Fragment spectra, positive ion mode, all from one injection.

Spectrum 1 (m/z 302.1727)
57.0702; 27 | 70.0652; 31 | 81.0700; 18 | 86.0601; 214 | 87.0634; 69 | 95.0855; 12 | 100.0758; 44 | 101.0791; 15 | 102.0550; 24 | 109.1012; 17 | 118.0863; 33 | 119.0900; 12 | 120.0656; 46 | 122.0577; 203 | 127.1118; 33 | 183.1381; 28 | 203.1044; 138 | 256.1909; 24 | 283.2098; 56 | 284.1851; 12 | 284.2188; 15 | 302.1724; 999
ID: Assigned ions: 203.1044 C11H16NaO2+, 122.0577 C5H9NNaO+, 120.0656 C4H10NO3+, 86.0601 C4H8NO+. Best ion formula, uncertain: C16H25NNaO3+. It comes off at 282 s.

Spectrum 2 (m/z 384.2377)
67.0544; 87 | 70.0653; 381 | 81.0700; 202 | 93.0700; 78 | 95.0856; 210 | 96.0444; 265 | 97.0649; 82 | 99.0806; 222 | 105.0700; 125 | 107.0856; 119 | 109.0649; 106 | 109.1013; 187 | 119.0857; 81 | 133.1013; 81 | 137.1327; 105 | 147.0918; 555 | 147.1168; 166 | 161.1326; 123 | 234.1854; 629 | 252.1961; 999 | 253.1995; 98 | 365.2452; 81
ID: Neutral losses: C5H8O4 to 252.1961. Best ion formula, uncertain: C20H34NO6+. This scan alone may not settle the call. It comes off at 283 s.

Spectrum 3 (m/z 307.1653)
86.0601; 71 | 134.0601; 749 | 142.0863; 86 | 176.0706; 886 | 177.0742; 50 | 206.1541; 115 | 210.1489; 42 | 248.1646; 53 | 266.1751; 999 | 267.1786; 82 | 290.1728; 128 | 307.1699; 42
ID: Best ion formula, uncertain: C16H23N2O4+. The call may need more than this one scan. It comes off at 283 s.

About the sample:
Organism listed for the study: Alternaria
Instrument: Q Exactive
Preparation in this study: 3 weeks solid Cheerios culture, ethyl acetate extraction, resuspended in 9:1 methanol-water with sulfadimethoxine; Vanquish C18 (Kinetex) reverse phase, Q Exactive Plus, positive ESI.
Time: 3 weeks
Extract: ethyl acetate
Method: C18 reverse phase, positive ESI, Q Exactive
Material: fungal culture extract
Study: Chemical and Genetic Fungal Diversity
Tags: LCMS, ALTERNARIA
